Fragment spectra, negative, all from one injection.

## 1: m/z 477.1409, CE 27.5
- vs above 60% of base peak: 125.025 [C6H5O3-] / 169.014 [C7H5O5-] / 477.141 [C23H25O11- precursor]
- s 25-60%: 148.053 [C9H8O2-•] / 313.057 [C13H13O9-]
- m 5-25%: 107.014 / 123.009 / 139.004 / 151.004 / 163.077 [C10H11O2-] / 301.035 [C15H9O7-]
- w below 5%: 71.014 [C3H3O2-] / 140.012 / 168.007
Interpretation: [M-H]- of C23H26O11; a weak lead is C=CCc1ccc(OC2OC(COC(=O)c3cc(O)c(O)c(O)c3)C(O)C(O)C2O)c(OC)c1 or something close to it. (p = 0.51).
Chance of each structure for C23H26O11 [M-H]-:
  C=CCc1ccc(OC2OC(COC(=O)c3cc(O)c(O)c(O)c3)C(O)C(O)C2O)c(OC)c1 (0.40)
  not listed (0.60)

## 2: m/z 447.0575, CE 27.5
- vs above 60% of base peak: 314.007 / 447.057 [C20H15O12- precursor]
- s 25-60%: 270.989 / 298.983 / 299.991
- m 5-25%: 59.014 [C2H3O2-] / 71.014 [C3H3O2-] / 283.996 / 285.005 / 286.012 / 300.998 / 312.999 / 315.013
- w below 5%: 101.024 [C4H5O3-]
Interpretation: [M-H]- of C20H16O12; a weak lead is COc1c(OC2OCC(O)C(O)C2O)cc2c(=O)oc3c(O)c(O)cc4c(=O)oc1c2c34 or something close to it. (p = 0.51).

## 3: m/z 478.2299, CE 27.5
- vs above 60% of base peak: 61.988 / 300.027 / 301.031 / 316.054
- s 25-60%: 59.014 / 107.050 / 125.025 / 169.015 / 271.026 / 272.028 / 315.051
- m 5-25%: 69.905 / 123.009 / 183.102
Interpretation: By mass alone: 125.025 C6H5O3-, 107.050 C7H7O-, 59.014 C2H3O2-.

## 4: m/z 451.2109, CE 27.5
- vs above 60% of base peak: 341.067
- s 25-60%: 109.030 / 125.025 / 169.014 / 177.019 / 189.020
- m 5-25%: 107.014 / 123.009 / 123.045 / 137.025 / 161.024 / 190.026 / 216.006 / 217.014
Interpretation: By mass alone: 125.025 C6H5O3-, 123.045 C7H7O2-, 109.030 C6H5O2-.

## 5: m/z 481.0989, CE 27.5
- vs above 60% of base peak: 125.025 [C6H5O3-] / 193.014 [C9H5O5-]
- s 25-60%: 151.004 / 178.999 / 283.025 / 355.067 [C15H15O10-] / 463.089 [C21H19O12- (H2O lost)] / 481.099 [C21H21O13- precursor]
- m 5-25%: 57.035 [C3H5O-] / 137.024 [C7H5O3-] / 153.019 [C7H5O4-] / 165.019 [C8H5O4-] / 167.035 [C8H7O4-] / 191.035 [C10H7O4-]
Interpretation: [M-H]- of C21H22O13; a weak lead is O=C1c2c(O)cc(O)cc2OC(c2cc(O)c(OC3OC(CO)C(O)C(O)C3O)c(O)c2)C1O or something close to it. Class: Flavonoids. (p = 0.52).

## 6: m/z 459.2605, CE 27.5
- vs above 60% of base peak: 59.014 [C2H3O2-]
- m 5-25%: 71.014 [C3H3O2-] / 89.025 [C3H5O3-] / 101.024 [C4H5O3-] / 125.025 [C6H5O3-] / 227.035 [C13H7O4-] / 255.030 / 284.033 / 285.040
- w below 5%: 61.988 / 73.030 / 113.025 / 161.046 [C6H9O5-] / 399.239
Interpretation: Ion C23H39O9-, likely [M-H]- of C23H40O9; structure open. (p = 0.70).

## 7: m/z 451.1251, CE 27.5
- vs above 60% of base peak: 289.072 [C15H13O6-]
- s 25-60%: 109.030 [C6H5O2-] / 137.025 [C7H5O3-] / 245.082 [C14H13O4-] / 451.126 [C21H23O11- precursor]
- m 5-25%: 96.960 / 123.045 [C7H7O2-] / 125.025 [C6H5O3-] / 149.025 [C8H5O3-] / 151.040 [C8H7O3-] / 165.020 [C8H5O4-] / 179.035 [C9H7O4-] / 203.072 [C12H11O3-] / 205.051 [C11H9O4-]
Interpretation: [M-H]- of C21H24O11; a weak lead is Catechin 7-O-glucopyranoside, OCC1OC(Oc2cc(O)c3c(c2)OC(c2ccc(O)c(O)c2)C(O)C3)C(O)C(O)C1O or something close to it. (p = 0.52).
Chance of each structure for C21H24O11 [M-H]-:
  Catechin 7-O-glucopyranoside, OCC1OC(Oc2cc(O)c3c(c2)OC(c2ccc(O)c(O)c2)C(O)C3)C(O)C(O)C1O (0.38)
  Catechin-5-O-glucoside, OCC1OC(Oc2cc(O)cc3c2CC(O)C(c2ccc(O)c(O)c2)O3)C(O)C(O)C1O (0.14)
  not listed (0.48)

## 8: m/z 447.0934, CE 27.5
- vs above 60% of base peak: 284.033 [C15H8O6-•] / 285.040 [C15H9O6-]
- s 25-60%: 447.095 [C21H19O11- precursor]
- m 5-25%: 59.014 [C2H3O2-] / 109.030 [C6H5O2-] / 125.025 [C6H5O3-] / 147.009 / 169.014 [C7H5O5-] / 211.042 / 239.034 / 255.030 / 256.037 [C14H8O5-•] / 257.046 [C14H9O5-] / 283.025
Interpretation: [M-H]- of C21H20O11; a weak lead is Luteolin-7-glucoside, O=c1cc(-c2ccc(O)c(O)c2)oc2cc(OC3OC(CO)C(O)C(O)C3O)cc(O)c12 or something close to it. (p = 0.52).

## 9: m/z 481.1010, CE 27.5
- vs above 60% of base peak: 125.025 [C6H5O3-] / 169.014 [C7H5O5-] / 313.057 [C13H13O9-] / 481.098 [C21H21O13- precursor]
- m 5-25%: 71.014 [C3H3O2-] / 107.014 / 123.009 / 151.004 / 153.020 [C7H5O4-] / 168.007 / 193.014 [C9H5O5-] / 211.025 [C9H7O6-] / 271.046 [C11H11O8-] / 435.261
Interpretation: [M-H]- of C21H22O13; a weak lead is COc1cc(C(=O)O)ccc1OC1OC(COC(=O)c2cc(O)c(O)c(O)c2)C(O)C(O)C1O or something close to it. (p = 0.52).
Chance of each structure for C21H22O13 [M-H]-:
  COc1cc(C(=O)O)ccc1OC1OC(COC(=O)c2cc(O)c(O)c(O)c2)C(O)C(O)C1O (0.40)
  COc1cc(C(=O)OC2OC(COC(=O)c3cc(O)c(O)c(O)c3)C(O)C(O)C2O)ccc1O (0.07)
  not listed (0.53)

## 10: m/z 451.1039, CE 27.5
- vs above 60% of base peak: 341.067 [C18H13O7-]
- s 25-60%: 177.019 [C9H5O4-] / 189.019 / 217.014
- m 5-25%: 109.030 [C6H5O2-] / 123.045 [C7H7O2-] / 136.017 [C7H4O3-•] / 151.040 [C8H7O3-] / 190.027 [C10H6O4-•] / 219.030 [C11H7O5-] / 231.030 [C12H7O5-] / 342.071 / 357.062 [C18H13O8- (C6H6O lost)] / 451.104 [C24H19O9- precursor]
Interpretation: Ion C24H19O9-, likely [M-H]- of C24H20O9; structure open. Class: Flavonoids. (p = 0.98).
Chance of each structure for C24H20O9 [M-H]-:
  Cinchonain-Ib, O=C1CC(c2ccc(O)c(O)c2)c2c(cc(O)c3c2OC(c2ccc(O)c(O)c2)C(O)C3)O1 (0.30)
  cinchonain Id, O=C1CC(c2ccc(O)c(O)c2)c2c(O)cc3c(c2O1)CC(O)C(c1ccc(O)c(O)c1)O3 (0.21)
  O=C1CC(c2ccc(O)c(O)c2)c2c(cc3c(c2O)CC(O)C(c2ccc(O)c(O)c2)O3)O1 (0.05)
  not listed (0.44)

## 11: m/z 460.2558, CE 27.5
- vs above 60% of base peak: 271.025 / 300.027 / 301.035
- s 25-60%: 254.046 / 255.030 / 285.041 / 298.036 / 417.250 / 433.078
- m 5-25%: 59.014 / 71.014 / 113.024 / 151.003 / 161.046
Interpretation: Neutral losses: HNCO to 417.250. By mass alone: 161.046 C6H9O5-, 113.024 C5H5O3-, 71.014 C3H3O2-, 59.014 C2H3O2-. Often a marker: 161.046 (hexose fragment), 113.024 (hexuronic acid or hexose fragment); isomers are possible.

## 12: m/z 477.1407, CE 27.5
- vs above 60% of base peak: 271.025 / 300.027 [C15H8O7-•] / 315.051 [C16H11O7-]
- s 25-60%: 137.025 [C7H5O3-] / 169.014 [C7H5O5-] / 177.056 [C10H9O3-] / 281.067 [C13H13O7-] / 299.020
- m 5-25%: 93.035 [C6H5O-] / 125.025 [C6H5O3-] / 150.033 [C8H6O3-•] / 162.032 [C9H6O3-•] / 255.030 / 459.131 [C23H23O10- (H2O lost)]
Interpretation: Ion C23H25O11-, likely [M-H]- of C23H26O11; structure open. (p = 0.84).

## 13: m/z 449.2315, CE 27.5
- vs above 60% of base peak: 78.959 [O3P-] / 152.996 [C3H6O5P-]
- m 5-25%: 96.970 [H2O4P-] / 449.231 [C21H38O8P- precursor]
- w below 5%: 171.007
Interpretation: A weak lead: LPA 18:2;O, C21H39O8P, [M-H]-. (p = 0.94).

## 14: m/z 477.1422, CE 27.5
- vs above 60% of base peak: 169.014 [C7H5O5-] / 477.141 [C23H25O11- precursor]
- s 25-60%: 125.025 [C6H5O3-] / 148.053 [C9H8O2-•]
- m 5-25%: 59.014 [C2H3O2-] / 71.014 [C3H3O2-] / 107.014 / 123.009 / 139.004 / 151.004 / 163.077 [C10H11O2-] / 301.035 / 313.057 [C13H13O9-]
- w below 5%: 302.036
Interpretation: [M-H]- of C23H26O11; a weak lead is C=CCc1ccc(OC2OC(COC(=O)c3cc(O)c(O)c(O)c3)C(O)C(O)C2O)c(OC)c1 or something close to it. (p = 0.51).
Chance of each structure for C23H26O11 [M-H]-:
  C=CCc1ccc(OC2OC(COC(=O)c3cc(O)c(O)c(O)c3)C(O)C(O)C2O)c(OC)c1 (0.40)
  not listed (0.60)

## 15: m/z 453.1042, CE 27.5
- vs above 60% of base peak: 453.105 [C20H21O12- precursor]
- s 25-60%: 125.025 [C6H5O3-] / 169.014 [C7H5O5-]
- m 5-25%: 69.025 / 107.014 / 110.899 / 123.009 / 124.017 [C6H4O3-•] / 139.004 / 139.040 [C7H7O3-] / 151.004 / 168.007 [C7H4O5-•] / 247.025 [C12H7O6-] / 313.057 [C13H13O9-]
Interpretation: [M-H]- of C20H22O12; a weak lead is COc1cc(O)cc(OC2OC(COC(=O)c3cc(O)c(O)c(O)c3)C(O)C(O)C2O)c1 or something close to it. (p = 0.52).

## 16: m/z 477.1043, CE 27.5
- vs above 60% of base peak: 271.025 / 299.020 / 315.051 [C16H11O7-]
- s 25-60%: 300.026 / 477.108 [C22H21O12- precursor]
- m 5-25%: 169.015 [C7H5O5-] / 199.040 [C12H7O3-] / 243.030 [C13H7O5-] / 272.029 / 299.992 / 300.997 / 301.998 / 316.056 / 462.078
Interpretation: [M-H]- of C22H22O12; a weak lead is Neochilenin, COc1c(-c2ccc(OC3OC(CO)C(O)C(O)C3O)c(O)c2)oc2cc(O)cc(O)c2c1=O or something close to it. (p = 0.52).

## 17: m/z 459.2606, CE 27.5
- vs above 60% of base peak: 59.014 [C2H3O2-]
- s 25-60%: 255.030 / 284.033
- m 5-25%: 71.014 [C3H3O2-] / 85.030 [C4H5O2-] / 101.025 [C4H5O3-] / 113.025 [C5H5O3-] / 161.046 [C6H9O5-] / 227.035 [C13H7O4-] / 285.039 / 399.240 [C21H35O7- (C2H4O2 lost)] / 417.250 [C21H37O8- (C2H2O lost)]
- w below 5%: 73.030 [C3H5O2-] / 125.025 [C6H5O3-]
Interpretation: Ion C23H39O9-, likely [M-H]- of C23H40O9; structure open. (p = 0.70).

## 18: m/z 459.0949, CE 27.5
- vs above 60% of base peak: 227.035 [C13H7O4-] / 255.030 / 284.033 [C15H8O6-•] / 459.094 [C22H19O11- precursor]
- s 25-60%: 285.039
- m 5-25%: 59.014 [C2H3O2-] / 228.039 / 256.036
- w below 5%: 183.045 / 211.040
Interpretation: Ion C22H19O11-, likely [M-H]- of C22H20O11; structure open. (p = 0.98).
Chance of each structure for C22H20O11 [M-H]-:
  5'-O-Acetyljuglanin, CC(=O)OCC1OC(Oc2c(-c3ccc(O)cc3)oc3cc(O)cc(O)c3c2=O)C(O)C1O (0.10)
  not listed (0.90)

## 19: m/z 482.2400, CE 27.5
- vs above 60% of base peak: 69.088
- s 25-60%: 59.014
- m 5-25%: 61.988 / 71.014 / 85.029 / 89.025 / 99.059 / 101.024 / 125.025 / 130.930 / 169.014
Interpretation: By mass alone: 125.025 C6H5O3-, 101.024 C4H5O3-, 89.025 C3H5O3-, 85.029 C4H5O2-, 71.014 C3H3O2-, 59.014 C2H3O2-.

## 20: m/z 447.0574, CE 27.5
- vs above 60% of base peak: 299.992 / 315.015
- s 25-60%: 271.025 / 300.028 [C15H8O7-•] / 301.035 [C15H9O7-]
- m 5-25%: 151.004 / 243.030 [C13H7O5-] / 255.030 / 300.996 / 316.019
- w below 5%: 178.999 / 227.035 / 270.991 / 272.030
Interpretation: [M-H]- of C20H16O12; a weak lead is COc1c(OC2OCC(O)C(O)C2O)cc2c(=O)oc3c(O)c(O)cc4c(=O)oc1c2c34 or something close to it. (p = 0.50).

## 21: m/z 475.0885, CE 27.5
- vs above 60% of base peak: 300.028 [C15H8O7-•]
- s 25-60%: 271.025 / 475.088 [C22H19O12- precursor]
- m 5-25%: 151.004 / 243.030 [C13H7O5-] / 255.030 / 301.034
- w below 5%: 68.983 / 178.999 / 227.035 / 254.022 / 272.029
Interpretation: [M-H]- of C22H20O12; a weak lead is CC(=O)OC1C(CO)OC(Oc2c(-c3ccc(O)c(O)c3)oc3cc(O)cc(O)c3c2=O)C1O or something close to it. (p = 0.52).

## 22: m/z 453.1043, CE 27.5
- vs above 60% of base peak: 453.104 [C20H21O12- precursor]
- s 25-60%: 125.025 [C6H5O3-] / 169.015 [C7H5O5-]
- m 5-25%: 107.014 / 123.009 / 124.017 [C6H4O3-•] / 139.004 / 139.040 [C7H7O3-] / 151.004 / 168.007 [C7H4O5-•] / 313.057 [C13H13O9-]
- w below 5%: 71.014 [C3H3O2-] / 140.012 [C6H4O4-•] / 183.030 [C8H7O5-]
Interpretation: [M-H]- of C20H22O12; a weak lead is COc1cc(O)cc(OC2OC(COC(=O)c3cc(O)c(O)c(O)c3)C(O)C(O)C2O)c1 or something close to it. (p = 0.52).

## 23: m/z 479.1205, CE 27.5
- vs above 60% of base peak: 125.025 / 169.014 / 313.057 / 479.117
- s 25-60%: 150.032 / 165.056 / 316.022
- m 5-25%: 71.014 / 107.014 / 123.009 / 151.004 / 271.024 / 287.020 / 317.029
Interpretation: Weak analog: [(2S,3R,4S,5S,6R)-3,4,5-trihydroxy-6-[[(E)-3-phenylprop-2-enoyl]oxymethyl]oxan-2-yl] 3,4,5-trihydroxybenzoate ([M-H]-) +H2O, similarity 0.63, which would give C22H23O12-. By mass alone: 125.025 C6H5O3-, 71.014 C3H3O2-.

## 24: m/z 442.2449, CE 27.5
- vs above 60% of base peak: 59.014 [C2H3O2-] / 71.014 [C3H3O2-] / 89.025 [C3H5O3-] / 169.015 [C7H5O5-]
- s 25-60%: 95.014 [C5H3O2-] / 101.025 [C4H5O3-] / 119.035 [C4H7O4-] / 121.029 [C7H5O2-] / 123.009 / 125.025 [C6H5O3-] / 300.999
- m 5-25%: 85.030 [C4H5O2-] / 166.999 / 273.006
Interpretation: Tentative composition C22H36NO8-. (p = 0.89).

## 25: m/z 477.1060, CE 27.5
- vs above 60% of base peak: 300.028 [C15H8O7-•] / 315.051 [C16H11O7-]
- s 25-60%: 271.025
- m 5-25%: 61.988 / 243.030 [C13H7O5-] / 255.030 / 301.032 / 316.055
- w below 5%: 59.014 / 125.024 / 169.014 / 272.030 / 299.998 / 302.034
Interpretation: [M-H]- of C22H22O12; a weak lead is Neochilenin, COc1c(-c2ccc(OC3OC(CO)C(O)C(O)C3O)c(O)c2)oc2cc(O)cc(O)c2c1=O or something close to it. (p = 0.52).

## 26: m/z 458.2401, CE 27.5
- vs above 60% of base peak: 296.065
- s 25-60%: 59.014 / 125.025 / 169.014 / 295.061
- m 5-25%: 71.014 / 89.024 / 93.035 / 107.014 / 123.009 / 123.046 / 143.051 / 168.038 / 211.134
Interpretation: By mass alone: 125.025 C6H5O3-, 93.035 C6H5O-, 89.024 C3H5O3-, 71.014 C3H3O2-, 59.014 C2H3O2-.

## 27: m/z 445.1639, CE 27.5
- vs above 60% of base peak: 247.134 [C15H19O3-]
- s 25-60%: 73.029 [C3H5O2-] / 125.025 [C6H5O3-] / 168.007 [C7H4O5-•]
- m 5-25%: 59.014 [C2H3O2-] / 71.014 [C3H3O2-] / 89.024 [C3H5O3-] / 101.024 [C4H5O3-] / 123.009 / 124.017 [C6H4O3-•] / 149.996 / 169.014 [C7H5O5-] / 248.138 / 299.021
Interpretation: Tentative composition C21H30ClO8-. (p = 0.57).

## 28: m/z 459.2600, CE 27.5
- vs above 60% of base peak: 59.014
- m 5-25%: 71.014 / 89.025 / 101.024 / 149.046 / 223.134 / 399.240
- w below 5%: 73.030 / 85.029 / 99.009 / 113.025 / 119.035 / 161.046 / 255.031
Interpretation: Candidate ion formulas, none certain: C23H39O9- (91% of fragment height). Top candidate: [M-H]- of C23H40O9. Under C23H39O9-: fragments: 399.240 C21H35O7-, 223.134 C13H19O3-, 161.046 C6H9O5-, 149.046 C5H9O5-, 101.024 C4H5O3-, 89.025 C3H5O3-, 71.014 C3H3O2-, 59.014 C2H3O2-.

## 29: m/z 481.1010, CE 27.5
- vs above 60% of base peak: 125.025 [C6H5O3-] / 169.014 [C7H5O5-] / 313.057 [C13H13O9-] / 481.098 [C21H21O13- precursor]
- m 5-25%: 71.014 [C3H3O2-] / 107.014 / 123.009 / 151.004 / 153.020 [C7H5O4-] / 168.007 / 193.014 [C9H5O5-] / 211.025 [C9H7O6-] / 271.046 [C11H11O8-] / 435.261
Interpretation: [M-H]- of C21H22O13; a weak lead is COc1cc(C(=O)O)ccc1OC1OC(COC(=O)c2cc(O)c(O)c(O)c2)C(O)C(O)C1O or something close to it. (p = 0.52).
Chance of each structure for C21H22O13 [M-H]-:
  COc1cc(C(=O)O)ccc1OC1OC(COC(=O)c2cc(O)c(O)c(O)c2)C(O)C(O)C1O (0.40)
  COc1cc(C(=O)OC2OC(COC(=O)c3cc(O)c(O)c(O)c3)C(O)C(O)C2O)ccc1O (0.07)
  not listed (0.53)

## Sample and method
Organism listed for the study: Persicaria chinensis
Mass spectrometer: Q Exactive
Data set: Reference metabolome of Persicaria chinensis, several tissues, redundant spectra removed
